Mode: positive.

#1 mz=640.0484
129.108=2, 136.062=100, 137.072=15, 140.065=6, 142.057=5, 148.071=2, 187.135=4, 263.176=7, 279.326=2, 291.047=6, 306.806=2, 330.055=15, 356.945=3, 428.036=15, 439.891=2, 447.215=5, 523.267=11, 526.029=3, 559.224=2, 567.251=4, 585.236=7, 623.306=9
Ion formula probably C15H25N5O17P3+. Likely class: Purine nucleotides. Retention time: 863 s.
Fragment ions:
- 136.062: C5H6N5+
- 137.072: C7H9N2O+
Possible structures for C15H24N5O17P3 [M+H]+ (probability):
- ADP-ribose 2'-phosphate, Nc1ncnc2c1ncn2C1OC(COP(=O)(O)OP(=O)(O)OC2OC(CO)C(O)C2O)C(O)C1OP(=O)(O)O 13%
- Nc1ncnc2c1ncn2C1OC(COP(=O)(O)OP(=O)(O)OCC2OC(O)C(O)C2O)C(O)C1OP(=O)(O)O 7%
- ADP-ribose 1''-phosphate, Nc1ncnc2c1ncn2C1OC(COP(=O)(O)OP(=O)(O)OCC2OC(OP(=O)(O)O)C(O)C2O)C(O)C1O 7%
- Nc1ncnc2c1ncn2C1OC(COP(=O)(O)OP(=O)(O)OCC(O)C(O)C(O)C=O)C(O)C1OP(=O)(O)O 4%
- not listed 69%

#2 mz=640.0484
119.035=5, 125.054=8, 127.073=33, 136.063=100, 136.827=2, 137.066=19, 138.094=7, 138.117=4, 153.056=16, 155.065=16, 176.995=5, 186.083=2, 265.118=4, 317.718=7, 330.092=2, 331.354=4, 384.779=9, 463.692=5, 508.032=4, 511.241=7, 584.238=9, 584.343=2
Ion formula probably C15H25N5O17P3+. Likely class: Purine nucleotides. Retention time: 905 s.
Fragment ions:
- 136.063: C5H6N5+
- 176.995: C5H6O5P+
Possible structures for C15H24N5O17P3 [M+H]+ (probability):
- Nc1ncnc2c1ncn2C1OC(COP(=O)(O)OP(=O)(O)OCC(O)C(O)C(O)C=O)C(O)C1OP(=O)(O)O 15%
- ADP-ribose 1''-phosphate, Nc1ncnc2c1ncn2C1OC(COP(=O)(O)OP(=O)(O)OCC2OC(OP(=O)(O)O)C(O)C2O)C(O)C1O 7%
- Nc1ncnc2c1ncn2C1OC(COP(=O)(OCC(O)C(O)C(O)C=O)OP(=O)(O)O)C(O)C1OP(=O)(O)O 4%
- ADP-ribose 2'-phosphate, Nc1ncnc2c1ncn2C1OC(COP(=O)(O)OP(=O)(O)OC2OC(CO)C(O)C2O)C(O)C1OP(=O)(O)O 4%
- not listed 70%

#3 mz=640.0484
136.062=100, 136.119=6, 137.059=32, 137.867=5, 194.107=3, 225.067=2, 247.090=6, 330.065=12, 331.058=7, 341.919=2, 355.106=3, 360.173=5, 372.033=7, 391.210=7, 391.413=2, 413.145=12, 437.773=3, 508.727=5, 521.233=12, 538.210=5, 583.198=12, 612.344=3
Ion formula probably C15H25N5O17P3+. Retention time: 932 s.
Fragment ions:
- 136.062: C5H6N5+
- 330.065: C15H13N3O4P+
Possible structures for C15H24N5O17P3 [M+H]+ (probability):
- ADP-ribose 1''-phosphate, Nc1ncnc2c1ncn2C1OC(COP(=O)(O)OP(=O)(O)OCC2OC(OP(=O)(O)O)C(O)C2O)C(O)C1O 7%
- ADP-ribose 2'-phosphate, Nc1ncnc2c1ncn2C1OC(COP(=O)(O)OP(=O)(O)OC2OC(CO)C(O)C2O)C(O)C1OP(=O)(O)O 4%
- not listed 89%

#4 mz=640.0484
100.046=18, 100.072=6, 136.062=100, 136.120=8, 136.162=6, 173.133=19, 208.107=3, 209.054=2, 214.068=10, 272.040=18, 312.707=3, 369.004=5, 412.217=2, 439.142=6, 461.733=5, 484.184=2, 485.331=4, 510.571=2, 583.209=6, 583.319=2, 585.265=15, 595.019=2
Ion formula probably C15H25N5O17P3+. Retention time: 966 s.
Fragment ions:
- 214.068: C4H12N3O7+
- 369.004: C13H11N2O7P2+
Possible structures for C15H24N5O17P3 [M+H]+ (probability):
- ADP-ribose 1''-phosphate, Nc1ncnc2c1ncn2C1OC(COP(=O)(O)OP(=O)(O)OCC2OC(OP(=O)(O)O)C(O)C2O)C(O)C1O 7%
- ADP-ribose 2'-phosphate, Nc1ncnc2c1ncn2C1OC(COP(=O)(O)OP(=O)(O)OC2OC(CO)C(O)C2O)C(O)C1OP(=O)(O)O 4%
- Nc1ncnc2c1ncn2C1OC(COP(=O)(O)OP(=O)(O)OCC2OC(O)C(O)C2O)C(O)C1OP(=O)(O)O 3%
- not listed 86%

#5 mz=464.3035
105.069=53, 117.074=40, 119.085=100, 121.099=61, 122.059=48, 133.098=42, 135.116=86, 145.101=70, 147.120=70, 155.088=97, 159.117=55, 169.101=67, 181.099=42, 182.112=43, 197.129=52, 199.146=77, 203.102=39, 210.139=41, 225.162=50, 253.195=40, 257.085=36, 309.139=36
Ion formula probably C26H42NO6+. Retention time: 1458 s.

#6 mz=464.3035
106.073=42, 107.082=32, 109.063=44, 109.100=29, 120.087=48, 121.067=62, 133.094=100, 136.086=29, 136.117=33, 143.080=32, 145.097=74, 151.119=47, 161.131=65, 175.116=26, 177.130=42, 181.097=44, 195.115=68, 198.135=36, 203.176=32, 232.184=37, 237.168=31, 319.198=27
Ion formula probably C26H42NO6+. This scan alone may not settle the call. Some main peaks are unassigned, so the spectrum may be mixed. Retention time: 1479 s.

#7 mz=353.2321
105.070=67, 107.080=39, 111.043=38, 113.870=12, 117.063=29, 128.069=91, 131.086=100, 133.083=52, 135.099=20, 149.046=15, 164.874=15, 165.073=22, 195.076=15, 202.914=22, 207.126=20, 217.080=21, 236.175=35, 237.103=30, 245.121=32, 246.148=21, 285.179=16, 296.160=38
Ion formula probably C20H33O5+. Retention time: 1524 s.

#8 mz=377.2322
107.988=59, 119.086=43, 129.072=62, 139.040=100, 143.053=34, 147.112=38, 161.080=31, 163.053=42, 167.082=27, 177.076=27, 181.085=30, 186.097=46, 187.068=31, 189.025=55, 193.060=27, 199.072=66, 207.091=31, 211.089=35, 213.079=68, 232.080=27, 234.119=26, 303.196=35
The ion is C20H34NaO5+. Another ion of the same compound would help confirm this. Some main peaks are unassigned, so the spectrum may be mixed. Retention time: 1618 s.

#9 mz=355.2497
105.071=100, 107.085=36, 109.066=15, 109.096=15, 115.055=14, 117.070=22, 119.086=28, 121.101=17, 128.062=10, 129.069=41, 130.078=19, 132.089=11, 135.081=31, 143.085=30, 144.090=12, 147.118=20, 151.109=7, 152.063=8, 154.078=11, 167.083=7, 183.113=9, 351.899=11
Ion formula probably C20H35O5+. Retention time: 1672 s.
Fragment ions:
- 105.071: C8H9+
- 107.085: C8H11+
- 109.066: C7H9O+
- 115.055: C9H7+
- 117.070: C9H9+
- 119.086: C9H11+
- 121.101: C9H13+
- 128.062: C10H8+•
- 130.078: C10H10+•
- 135.081: C9H11O+
- 143.085: C11H11+
- 147.118: C11H15+
- 154.078: C12H10+•

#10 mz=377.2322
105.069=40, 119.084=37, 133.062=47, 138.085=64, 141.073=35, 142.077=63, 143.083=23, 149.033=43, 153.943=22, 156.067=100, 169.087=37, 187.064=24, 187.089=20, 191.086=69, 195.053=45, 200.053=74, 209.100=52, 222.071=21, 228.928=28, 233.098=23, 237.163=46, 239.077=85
Ion formula probably C20H34NaO5+. Another ion of the same compound would help confirm this. Some main peaks are unassigned, so the spectrum may be mixed. Retention time: 1676 s.

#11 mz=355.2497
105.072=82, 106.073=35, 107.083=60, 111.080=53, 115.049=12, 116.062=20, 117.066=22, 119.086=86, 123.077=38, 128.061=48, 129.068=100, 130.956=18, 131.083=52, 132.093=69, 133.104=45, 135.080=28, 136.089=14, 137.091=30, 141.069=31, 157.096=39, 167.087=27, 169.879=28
Ion formula probably C20H35O5+. Some main peaks are unassigned, so the spectrum may be mixed. Retention time: 1772 s.

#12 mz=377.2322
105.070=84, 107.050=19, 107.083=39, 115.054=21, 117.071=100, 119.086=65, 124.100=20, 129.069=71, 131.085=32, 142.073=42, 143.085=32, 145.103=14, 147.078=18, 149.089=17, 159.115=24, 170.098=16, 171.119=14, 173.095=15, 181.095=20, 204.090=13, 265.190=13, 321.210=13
Ion formula probably C22H33O5+. Retention time: 2023 s.

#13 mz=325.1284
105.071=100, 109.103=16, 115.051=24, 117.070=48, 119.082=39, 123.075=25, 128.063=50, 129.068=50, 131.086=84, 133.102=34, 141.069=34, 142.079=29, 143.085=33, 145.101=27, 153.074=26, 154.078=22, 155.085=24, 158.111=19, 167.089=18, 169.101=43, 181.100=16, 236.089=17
Ion formula probably C16H21O7+. Retention time: 2042 s.
Fragment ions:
- 105.071: C8H9+
- 117.070: C9H9+
- 128.063: C10H8+•
- 131.086: C10H11+ (loss of C6H10O7)
- 133.102: C10H13+ (loss of C6H8O7)
- 142.079: C11H10+•
- 145.101: C11H13+ (loss of C5H8O7)
- 154.078: C12H10+•
- 169.101: C13H13+ (loss of C3H8O7)

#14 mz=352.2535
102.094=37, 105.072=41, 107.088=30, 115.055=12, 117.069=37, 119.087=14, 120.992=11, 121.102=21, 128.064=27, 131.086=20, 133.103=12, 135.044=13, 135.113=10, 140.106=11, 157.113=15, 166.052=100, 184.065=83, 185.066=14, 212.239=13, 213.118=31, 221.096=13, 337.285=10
Ion formula probably C17H38NO4S+. Retention time: 2050 s.

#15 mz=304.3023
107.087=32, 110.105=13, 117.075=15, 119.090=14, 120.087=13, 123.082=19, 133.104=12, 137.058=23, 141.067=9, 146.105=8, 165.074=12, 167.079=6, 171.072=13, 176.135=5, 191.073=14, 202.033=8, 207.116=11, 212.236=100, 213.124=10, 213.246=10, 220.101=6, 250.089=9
Ion formula probably C21H38N+. Some main peaks are unassigned, so the spectrum may be mixed. Retention time: 2059 s.

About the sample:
Mass spectrometer: 6530 QTOF
Run type: blank
Dataset: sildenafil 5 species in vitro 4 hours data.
Keywords: sildeanfil, meatoblism, 5 speicis
